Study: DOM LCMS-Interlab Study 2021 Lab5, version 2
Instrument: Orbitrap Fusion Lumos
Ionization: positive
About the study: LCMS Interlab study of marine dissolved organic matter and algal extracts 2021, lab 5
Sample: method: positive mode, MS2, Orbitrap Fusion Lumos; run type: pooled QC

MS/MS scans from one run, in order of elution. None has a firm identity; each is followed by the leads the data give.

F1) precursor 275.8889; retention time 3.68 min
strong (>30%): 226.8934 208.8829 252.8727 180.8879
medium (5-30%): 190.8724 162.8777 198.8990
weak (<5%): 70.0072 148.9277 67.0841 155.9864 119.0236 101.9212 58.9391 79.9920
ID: Reads as inorganic or metal-containing ion. Estimated probability 0.80.

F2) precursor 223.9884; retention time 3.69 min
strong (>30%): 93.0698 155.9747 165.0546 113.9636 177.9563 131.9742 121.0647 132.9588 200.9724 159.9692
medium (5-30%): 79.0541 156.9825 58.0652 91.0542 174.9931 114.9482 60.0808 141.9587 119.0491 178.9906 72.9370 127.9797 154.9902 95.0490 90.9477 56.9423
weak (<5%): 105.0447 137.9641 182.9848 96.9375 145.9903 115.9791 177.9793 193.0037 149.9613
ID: Reads as inorganic or metal-containing ion. Estimated probability 0.80.

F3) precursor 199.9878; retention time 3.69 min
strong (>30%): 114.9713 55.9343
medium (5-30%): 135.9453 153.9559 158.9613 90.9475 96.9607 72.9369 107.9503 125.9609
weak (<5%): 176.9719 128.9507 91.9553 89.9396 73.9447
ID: Reads as inorganic or metal-containing ion. Estimated probability 0.80.

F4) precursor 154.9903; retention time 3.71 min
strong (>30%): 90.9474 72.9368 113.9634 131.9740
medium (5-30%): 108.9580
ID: Reads as inorganic or metal-containing ion. Estimated probability 0.80.

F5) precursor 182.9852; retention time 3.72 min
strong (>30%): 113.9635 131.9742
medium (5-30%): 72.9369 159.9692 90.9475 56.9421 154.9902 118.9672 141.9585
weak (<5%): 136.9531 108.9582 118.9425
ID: Reads as inorganic or metal-containing ion. Estimated probability 0.80.

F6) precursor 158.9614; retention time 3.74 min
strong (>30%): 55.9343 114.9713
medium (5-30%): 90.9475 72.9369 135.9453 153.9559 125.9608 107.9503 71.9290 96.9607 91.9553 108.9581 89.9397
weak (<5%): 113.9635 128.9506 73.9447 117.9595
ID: Reads as inorganic or metal-containing ion. Estimated probability 0.80.

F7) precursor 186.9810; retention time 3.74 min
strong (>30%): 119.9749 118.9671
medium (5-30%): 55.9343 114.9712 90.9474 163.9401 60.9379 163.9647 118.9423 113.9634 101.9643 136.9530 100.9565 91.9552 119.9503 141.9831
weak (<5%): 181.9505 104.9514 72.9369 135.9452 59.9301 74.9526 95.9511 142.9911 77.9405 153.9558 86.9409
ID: Reads as inorganic or metal-containing ion. Estimated probability 0.80.

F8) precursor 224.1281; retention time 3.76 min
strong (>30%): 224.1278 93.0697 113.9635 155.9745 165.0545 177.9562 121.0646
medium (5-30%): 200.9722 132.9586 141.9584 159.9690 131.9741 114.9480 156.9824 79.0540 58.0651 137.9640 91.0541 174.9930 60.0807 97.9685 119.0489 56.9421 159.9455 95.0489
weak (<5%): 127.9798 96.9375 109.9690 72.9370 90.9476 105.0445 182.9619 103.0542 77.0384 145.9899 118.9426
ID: Tentative composition C12H18NO3+. Much of the strong signal is not assigned to this ion.

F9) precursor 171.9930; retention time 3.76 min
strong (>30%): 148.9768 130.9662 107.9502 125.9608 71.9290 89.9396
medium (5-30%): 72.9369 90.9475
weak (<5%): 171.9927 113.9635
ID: Reads as inorganic or metal-containing ion. Estimated probability 0.80.

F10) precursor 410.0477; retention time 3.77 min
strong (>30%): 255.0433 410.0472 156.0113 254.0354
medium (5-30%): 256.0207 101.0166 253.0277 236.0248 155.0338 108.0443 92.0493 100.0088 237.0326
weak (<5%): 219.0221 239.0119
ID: Ranked ion formulas (unconfirmed): C16H16N3O6S2+ (100% of fragment height). The first would be C16H15N3O6S2 as [M+H]+. Assuming C16H16N3O6S2+: fragments: 256.0207 C9H10N3O2S2+, 255.0433 C10H11N2O4S+, 253.0277 C10H9N2O4S+, 237.0326 C10H9N2O3S+, 156.0113 C6H6NO2S+, 155.0338 C7H7O4+, 108.0443 C6H6NO+, 101.0166 C3H5N2S+, 92.0493 C6H6N+.

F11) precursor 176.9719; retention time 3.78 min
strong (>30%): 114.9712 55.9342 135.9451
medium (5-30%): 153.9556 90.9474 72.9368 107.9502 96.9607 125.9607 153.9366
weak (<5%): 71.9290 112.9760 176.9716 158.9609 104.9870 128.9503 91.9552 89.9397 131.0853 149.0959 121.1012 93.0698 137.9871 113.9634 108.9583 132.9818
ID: Reads as inorganic or metal-containing ion. Estimated probability 0.80.

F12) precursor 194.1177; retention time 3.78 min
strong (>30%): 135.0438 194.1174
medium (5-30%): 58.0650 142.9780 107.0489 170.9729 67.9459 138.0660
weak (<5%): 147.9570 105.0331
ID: C11H16NO2+; most likely C11H15NO2 as [M+H]+. No structure assigned. Class: Pyridines and derivatives. This scan alone may not settle the call. Estimated probability 0.92.
Peaks:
  58.0650 C3H8N+
  107.0489 C7H7O+
  135.0438 C8H7O2+
  194.1174 C11H16NO2+ precursor

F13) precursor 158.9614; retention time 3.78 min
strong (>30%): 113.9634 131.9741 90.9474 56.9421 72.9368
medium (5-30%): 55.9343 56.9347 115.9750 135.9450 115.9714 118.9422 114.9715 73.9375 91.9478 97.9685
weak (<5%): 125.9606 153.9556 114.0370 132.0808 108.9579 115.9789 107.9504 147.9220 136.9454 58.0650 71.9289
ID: Reads as inorganic or metal-containing ion. Estimated probability 0.80.

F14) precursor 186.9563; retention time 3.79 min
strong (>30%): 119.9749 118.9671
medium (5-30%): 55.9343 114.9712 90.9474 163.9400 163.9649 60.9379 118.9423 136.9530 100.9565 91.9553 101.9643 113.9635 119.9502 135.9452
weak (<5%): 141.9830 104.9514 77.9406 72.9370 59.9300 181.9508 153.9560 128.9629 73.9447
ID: Reads as inorganic or metal-containing ion. Estimated probability 0.80.

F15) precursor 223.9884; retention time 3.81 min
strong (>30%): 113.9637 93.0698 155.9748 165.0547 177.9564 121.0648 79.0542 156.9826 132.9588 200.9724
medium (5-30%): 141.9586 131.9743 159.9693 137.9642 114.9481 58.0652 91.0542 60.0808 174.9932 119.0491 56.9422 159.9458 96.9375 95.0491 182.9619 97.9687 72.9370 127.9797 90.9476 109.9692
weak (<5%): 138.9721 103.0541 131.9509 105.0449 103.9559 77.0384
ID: Reads as inorganic or metal-containing ion. Estimated probability 0.80.

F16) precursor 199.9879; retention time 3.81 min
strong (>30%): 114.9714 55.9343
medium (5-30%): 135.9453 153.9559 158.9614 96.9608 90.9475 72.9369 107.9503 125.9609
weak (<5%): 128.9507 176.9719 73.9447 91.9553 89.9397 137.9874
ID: Reads as inorganic or metal-containing ion. Estimated probability 0.80.
